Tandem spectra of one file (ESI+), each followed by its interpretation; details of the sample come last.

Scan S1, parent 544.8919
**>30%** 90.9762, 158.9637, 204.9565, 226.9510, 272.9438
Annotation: Likely inorganic or metal-containing ion. Estimated probability 0.80. Retention time: 0.6 min.

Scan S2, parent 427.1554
**<5%** 103.0385 [C4H7O3+], 217.0852, 281.1095, 337.1392, 363.1147, 363.1571, 365.1244, 367.1501, 381.1264, 381.1660, 391.1520, 392.1369, 409.1084, 409.1500
**5-30%** 110.0709 [C5H8N3+], 122.0710 [C6H8N3+], 123.0786, 124.0867 [C6H10N3+], 167.0925 [C7H11N4O+], 427.1500
**>30%** 150.0771 [C6H8N5+], 295.1142 [C11H15N6O4+ (C5H8O4 lost)]
Annotation: Tentative composition C16H23N6O8+. Estimated probability 0.64. Retention time: 4.2 min.
Candidates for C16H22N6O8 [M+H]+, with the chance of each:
- CC(O)C(NC(=O)N(C)c1ncnc2c1ncn2C1OC(CO)C(O)C1O)C(=O)O (38%)
- CN(C(=O)NC1OCC(O)C1O)c1ncnc2c1ncn2C1OC(CO)C(O)C1O (9%)
- CC(O)C(NC(=O)N(C)c1ncnc2c1ncn2C1(CO)OCC(O)C1O)C(=O)O (5%)
- something else (48%)

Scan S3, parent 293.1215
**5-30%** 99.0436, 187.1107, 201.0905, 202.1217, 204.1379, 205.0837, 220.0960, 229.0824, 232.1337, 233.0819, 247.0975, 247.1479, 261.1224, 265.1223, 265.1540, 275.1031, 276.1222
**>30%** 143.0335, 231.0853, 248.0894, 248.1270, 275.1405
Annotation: Likely formula C12H20O8 ([M+H]+, ion C12H21O8+). Retention time: 4.3 min.

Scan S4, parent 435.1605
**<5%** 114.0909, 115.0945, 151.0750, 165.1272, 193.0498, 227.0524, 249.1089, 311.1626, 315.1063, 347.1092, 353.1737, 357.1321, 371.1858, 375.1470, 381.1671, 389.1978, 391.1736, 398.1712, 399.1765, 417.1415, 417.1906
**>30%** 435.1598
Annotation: Low-mass fragments fit 165.1272 C11H17O+, 151.0750 C9H11O2+, 114.0909 C6H12NO+. Retention time: 9.0 min.

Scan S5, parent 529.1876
**<5%** 143.0335, 149.0228, 182.1534, 529.1801
**5-30%** 89.0591 [C4H9O2+], 193.0487 [C10H9O4+], 237.0748 [C12H13O5+], 255.0853 [C12H15O6+], 379.1006 [C18H19O9+ (C6H14O4 lost)], 423.1268 [C20H23O10+ (C4H10O3 lost)]
**>30%** 281.1008 [C14H17O6+]
Annotation: Likely formula C24H32O13 ([M+H]+, ion C24H33O13+). Estimated probability 0.78. Retention time: 9.5 min.

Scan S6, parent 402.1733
**5-30%** 89.0810, 96.8579, 121.8994, 149.0234 [C8H5O3+], 193.0500, 207.0651 [C11H11O4+ (C7H17NO5 lost)], 210.9263, 230.1185, 253.0484, 253.9083, 279.0865, 282.1864, 300.7114, 311.1021, 327.3120, 330.1977, 397.1187
**>30%** 117.0542 [C5H9O3+], 163.0380 [C9H7O3+], 269.0641 [C12H13O7+ (C6H15NO2 lost)], 283.0798 [C13H15O7+ (C5H13NO2 lost)], 295.0810
Annotation: Tentative composition C18H28NO9+. Another ion of the same compound would help confirm this. Estimated probability 0.87. Retention time: 9.8 min.

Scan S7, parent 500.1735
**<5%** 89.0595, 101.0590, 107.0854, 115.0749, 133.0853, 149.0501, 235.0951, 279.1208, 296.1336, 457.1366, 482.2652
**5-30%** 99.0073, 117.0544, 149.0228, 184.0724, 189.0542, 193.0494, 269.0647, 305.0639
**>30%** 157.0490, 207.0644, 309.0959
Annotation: Ranked ion formulas (unconfirmed): C22H30NO12+ (98% of fragment height). Top candidate: [M+NH4]+ of C22H26O12. Assuming C22H30NO12+: fragment formulas: 309.0959 C15H17O7+, 305.0639 C15H13O7+, 269.0647 C12H13O7+, 207.0644 C11H11O4+, 193.0494 C10H9O4+, 189.0542 C11H9O3+, 157.0490 C7H9O4+, 149.0228 C8H5O3+, 133.0853 C6H13O3+, 117.0544 C5H9O3+, 99.0073 C4H3O3+, 89.0595 C4H9O2+. Retention time: 12.0 min.

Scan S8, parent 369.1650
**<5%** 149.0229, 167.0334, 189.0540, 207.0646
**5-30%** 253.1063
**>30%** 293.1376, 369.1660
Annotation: Ranked ion formulas (unconfirmed): C20H26NaO5+ (100% of fragment height). Retention time: 12.3 min.

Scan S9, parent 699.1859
**<5%** 101.0595 [C5H9O2+], 149.0229 [C8H5O3+], 149.0949 [C10H13O+], 157.0489 [C7H9O4+], 193.0488 [C10H9O4+], 207.0640 [C11H11O4+], 255.0855 [C12H15O6+], 281.0967, 297.0938 [C12H18NaO7+], 339.9122, 463.1180 [C20H24NaO11+], 495.1225 [C24H24NaO10+], 514.1348, 533.1591 [C24H30NaO12+ (C8H6O4 lost)], 535.4497, 601.1828, 611.1346 [C28H28NaO14+ (C4H8O2 lost)], 621.2519, 681.4357
**5-30%** 227.0525 [C8H12NaO6+], 513.1357
**>30%** 699.1848 [precursor]
Annotation: Likely formula C32H36O16 ([M+Na]+, ion C32H36NaO16+). Estimated probability 0.73. Retention time: 12.9 min.
Candidates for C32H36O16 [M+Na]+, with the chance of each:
- O=C1COCC(=O)OCCOCCOC(=O)c2ccc(cc2)C(=O)OCCOCCOC(=O)c2ccc(cc2)C(=O)OCCOCCO1 (in silico) (7%)
- O=C1COCC(=O)OCCOCCOC(=O)c2ccccc2C(=O)OCCOCCOC(=O)c2ccccc2C(=O)OCCOCCO1 (in silico) (3%)
- O=C1COCC(=O)OCCOCCOC(=O)c2cccc(c2)C(=O)OCCOCCOC(=O)c2cccc(c2)C(=O)OCCOCCO1 (in silico) (3%)
- something else (87%)

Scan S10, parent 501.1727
**<5%** 143.0486, 251.0908 [C13H15O5+], 255.0852, 369.0952 [C20H17O7+ (C6H12O3 lost)]
**5-30%** 171.0435 [C11H7O2+], 193.0489 [C10H9O4+], 207.0646 [C11H11O4+], 233.0801 [C13H13O4+], 359.0747 [C18H15O8+ (C8H14O2 lost)], 399.1060 [C21H19O8+ (C5H10O2 lost)], 403.1007 [C20H19O9+ (C6H10O lost)], 443.1322 [C23H23O9+ (C3H6O lost)], 501.1739 [precursor]
**>30%** 149.0229 [C8H5O3+], 189.0541 [C11H9O3+], 341.0645 [C18H13O7+ (C8H16O3 lost)], 385.0905 [C20H17O8+ (C6H12O2 lost)]
Annotation: Likely formula C26H28O10 ([M+H]+, ion C26H29O10+). Estimated probability 0.85. Retention time: 13.2 min.

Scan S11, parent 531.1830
**<5%** 175.0384 [C10H7O3+], 177.0539 [C10H9O3+], 208.0679, 381.0956 [C21H17O7+ (C6H14O4 lost)], 469.1484 [C25H25O9+ (C2H6O2 lost)]
**5-30%** 133.0279 [C8H5O2+], 143.0486 [C10H7O+], 171.0434 [C11H7O2+], 207.0645 [C11H11O4+], 233.0799 [C13H13O4+], 255.0853 [C12H15O6+], 281.1009 [C14H17O6+], 359.0748 [C18H15O8+ (C9H16O3 lost)], 369.0958 [C20H17O7+ (C7H14O4 lost)], 531.1809 [precursor]
**>30%** 149.0228 [C8H5O3+], 189.0539 [C11H9O3+], 193.0487 [C10H9O4+], 341.0644 [C18H13O7+ (C9H18O4 lost)], 385.0902 [C20H17O8+ (C7H14O3 lost)], 429.1163 [C22H21O9+ (C5H10O2 lost)], 473.1424 [C24H25O10+ (C3H6O lost)]
Annotation: Tentative composition C27H31O11+. Estimated probability 0.64. Retention time: 13.6 min.

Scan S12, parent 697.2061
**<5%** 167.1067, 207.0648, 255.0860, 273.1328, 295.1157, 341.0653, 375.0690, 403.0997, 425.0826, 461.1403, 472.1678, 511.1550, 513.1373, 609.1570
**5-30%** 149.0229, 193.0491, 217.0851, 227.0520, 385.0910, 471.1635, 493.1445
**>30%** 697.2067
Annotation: Low-mass fragments fit 167.1067 C10H15O2+. Ranked ion formulas (unconfirmed): C33H38NaO15+ (100% of fragment height). Retention time: 15.0 min.

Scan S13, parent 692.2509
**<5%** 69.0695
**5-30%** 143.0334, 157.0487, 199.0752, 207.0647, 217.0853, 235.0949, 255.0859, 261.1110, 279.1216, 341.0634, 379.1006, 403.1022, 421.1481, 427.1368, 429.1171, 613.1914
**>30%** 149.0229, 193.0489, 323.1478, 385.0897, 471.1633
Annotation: Ranked ion formulas (unconfirmed): C33H42NO15+ (100% of fragment height). Top candidate: [M+NH4]+ of C33H38O15. Assuming C33H42NO15+: peaks explained: 613.1914 C31H33O13+, 471.1633 C25H27O9+, 429.1171 C22H21O9+, 427.1368 C23H23O8+, 421.1481 C21H25O9+, 403.1022 C20H19O9+, 385.0897 C20H17O8+, 379.1006 C18H19O9+, 341.0634 C18H13O7+, 323.1478 C17H23O6+, 279.1216 C15H19O5+, 261.1110 C15H17O4+, 255.0859 C12H15O6+, 235.0949 C13H15O4+, 217.0853 C13H13O3+, 207.0647 C11H11O4+, 199.0752 C13H11O2+, 193.0489 C10H9O4+, 157.0487 C7H9O4+, 149.0229 C8H5O3+, 143.0334 C6H7O4+, 69.0695 C5H9+. Retention time: 15.8 min.

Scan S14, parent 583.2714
**<5%** 185.0437, 185.0796 [C9H13O4+], 217.0846 [C13H13O3+], 253.1057 [C13H17O5+], 331.1152, 351.1490, 373.1599, 449.1799
**5-30%** 59.0488 [C3H7O+], 69.0695 [C5H9+], 117.0903 [C6H13O2+], 157.0491 [C7H9O4+], 167.0332 [C8H7O4+], 189.0543 [C11H9O3+], 275.1269 [C16H19O4+], 392.1417
**>30%** 149.0229 [C8H5O3+], 207.0645 [C11H11O4+], 235.0957 [C13H15O4+], 293.1374 [C16H21O5+], 351.1792 [C19H27O6+], 391.1376 [C20H23O8+ (C9H20O4 lost)]
Annotation: Likely formula C29H42O12 ([M+H]+, ion C29H43O12+). Another ion of the same compound would help confirm this. Estimated probability 0.82. Retention time: 15.9 min.

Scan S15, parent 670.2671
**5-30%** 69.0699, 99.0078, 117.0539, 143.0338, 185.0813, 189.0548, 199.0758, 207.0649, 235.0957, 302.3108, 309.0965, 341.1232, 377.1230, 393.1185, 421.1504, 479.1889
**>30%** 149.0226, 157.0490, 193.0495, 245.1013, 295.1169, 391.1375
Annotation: Low-mass fragments fit 157.0490 C7H9O4+, 117.0539 C5H9O3+, 99.0078 C4H3O3+, 69.0699 C5H9+. Retention time: 16.2 min.

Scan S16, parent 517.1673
**<5%** 103.0386, 135.0646, 167.0336, 193.0490 [C10H9O4+], 253.1059, 293.1365 [C16H21O5+]
**5-30%** 59.0488 [C3H7O+], 69.0694 [C5H9+], 163.0384 [C9H7O3+], 207.0643 [C11H11O4+], 217.0852 [C13H13O3+], 283.0804 [C13H15O7+], 351.1426 [C18H23O7+ (C8H6O4 lost)], 383.1111 [C21H19O7+ (C5H10O4 lost)], 401.1216 [C21H21O8+ (C5H8O3 lost)], 427.1369 [C23H23O8+ (C3H6O3 lost)], 441.1525 [C24H25O8+ (C2H4O3 lost)], 499.1586 [C26H27O10+ (H2O lost)]
**>30%** 117.0541 [C5H9O3+], 149.0228 [C8H5O3+], 235.0956 [C13H15O4+], 415.1371 [C22H23O8+ (C4H6O3 lost)]
Annotation: Likely formula C26H28O11 ([M+H]+, ion C26H29O11+). Estimated probability 0.85. Retention time: 16.5 min.

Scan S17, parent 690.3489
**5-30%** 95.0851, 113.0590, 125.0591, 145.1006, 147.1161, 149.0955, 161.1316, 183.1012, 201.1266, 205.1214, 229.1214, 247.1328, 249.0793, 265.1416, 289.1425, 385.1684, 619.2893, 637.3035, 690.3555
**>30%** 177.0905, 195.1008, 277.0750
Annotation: Low-mass fragments fit 161.1316 C12H17+, 149.0955 C10H13O+, 147.1161 C11H15+, 145.1006 C11H13+, 125.0591 C7H9O2+, 113.0590 C6H9O2+, 95.0851 C7H11+. Retention time: 20.0 min.

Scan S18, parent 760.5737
**<5%** 83.0852, 97.0646, 97.1007, 111.1166, 113.1324, 127.1478, 130.0861, 175.0966, 184.0730, 197.2257, 221.1371
**5-30%** 57.0694 [C4H9+], 71.0851 [C5H11+], 73.0644 [C4H9O+], 85.1007 [C6H13+], 87.0436 [C4H7O2+], 107.0696 [C4H11O3+], 117.0902 [C6H13O2+], 131.0702 [C6H11O3+], 177.1116 [C8H17O4+]
**>30%** 89.0592 [C4H9O2+], 133.0855 [C6H13O3+]
Annotation: [M+NH4]+ of C38H78O13; a weak lead is CCCCCCCCCCCCCCOCCOCCOCCOCCOCCOCCOCCOCCOCCOCCOCCOCCO or something close to it. Likely class: Organooxygen compounds. Estimated probability 0.52. Retention time: 20.4 min.
Candidates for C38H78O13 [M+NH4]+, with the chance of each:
- CCCCCCCCCCCCCCOCCOCCOCCOCCOCCOCCOCCOCCOCCOCCOCCOCCO (52%)
- something else (48%)

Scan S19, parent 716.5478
**<5%** 69.0694, 83.0851 [C6H11+], 99.1162, 111.1163, 113.1318, 115.0750, 131.0698
**5-30%** 57.0695 [C4H9+], 71.0851 [C5H11+], 73.0644 [C4H9O+], 85.1007 [C6H13+], 87.0435 [C4H7O2+], 97.1006 [C7H13+], 107.0698 [C4H11O3+], 117.0904 [C6H13O2+], 130.0857, 177.1116 [C8H17O4+]
**>30%** 89.0592 [C4H9O2+], 133.0854 [C6H13O3+]
Annotation: [M+NH4]+ of C36H74O12; a weak lead is CCCCCCCCCCCCCCOCCOCCOCCOCCOCCOCCOCCOCCOCCOCCOCCO or something close to it. Likely class: Organooxygen compounds. Estimated probability 0.56. Retention time: 20.4 min.
Candidates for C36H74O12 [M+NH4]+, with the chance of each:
- CCCCCCCCCCCCCCOCCOCCOCCOCCOCCOCCOCCOCCOCCOCCOCCO (56%)
- something else (44%)

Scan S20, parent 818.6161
**<5%** 57.0696, 71.0852, 83.0851 [C6H11+], 99.1162, 111.1163 [C8H15+], 130.0859, 135.1015, 175.0962, 661.7192
**5-30%** 85.1008 [C6H13+], 87.0437 [C4H7O2+], 97.1009 [C7H13+], 107.0697 [C4H11O3+], 117.0906 [C6H13O2+], 131.0698 [C6H11O3+], 177.1116 [C8H17O4+]
**>30%** 89.0593 [C4H9O2+], 133.0856 [C6H13O3+]
Annotation: Likely formula C41H84O14 ([M+NH4]+, ion C41H88NO14+). Estimated probability 0.82. Retention time: 20.8 min.
Candidates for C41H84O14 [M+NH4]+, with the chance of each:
- CCCCCCCCCCCCCCCOCCOCCOCCOCCOCCOCCOCCOCCOCCOCCOCCOCCOCCO (50%)
- something else (50%)

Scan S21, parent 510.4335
**<5%** 73.0643, 83.0851 [C6H11+], 87.0434, 99.1164, 111.1163 [C8H15+], 117.0907, 130.0856, 151.0962, 195.1222 [C8H19O5+], 239.1479 [C10H23O6+], 299.2938
**5-30%** 57.0695 [C4H9+], 71.0851 [C5H11+], 85.1007 [C6H13+], 97.1007 [C7H13+], 107.0698 [C4H11O3+], 177.1115, 283.1738 [C12H27O7+]
**>30%** 89.0592, 133.0854
Annotation: [M+NH4]+ of C27H56O7; a weak lead is CCCCCCCCCCCCCCCOCCOCCOCCOCCOCCOCCO or something close to it. Likely class: Organooxygen compounds. Estimated probability 0.63. Retention time: 21.0 min.
Candidates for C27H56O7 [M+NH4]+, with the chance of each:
- CCCCCCCCCCCCCCCOCCOCCOCCOCCOCCOCCO (63%)
- something else (37%)

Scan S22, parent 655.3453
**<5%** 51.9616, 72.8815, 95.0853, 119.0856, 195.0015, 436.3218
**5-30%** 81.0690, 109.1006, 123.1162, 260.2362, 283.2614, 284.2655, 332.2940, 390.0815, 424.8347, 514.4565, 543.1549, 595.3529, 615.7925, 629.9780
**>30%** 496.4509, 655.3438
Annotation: Low-mass fragments fit 123.1162 C9H15+, 119.0856 C9H11+, 109.1006 C8H13+, 95.0853 C7H11+, 81.0690 C6H9+. Retention time: 21.3 min.

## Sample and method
Source given for the study: environmental samples
Instrument: LTQ Orbitrap Elite
Study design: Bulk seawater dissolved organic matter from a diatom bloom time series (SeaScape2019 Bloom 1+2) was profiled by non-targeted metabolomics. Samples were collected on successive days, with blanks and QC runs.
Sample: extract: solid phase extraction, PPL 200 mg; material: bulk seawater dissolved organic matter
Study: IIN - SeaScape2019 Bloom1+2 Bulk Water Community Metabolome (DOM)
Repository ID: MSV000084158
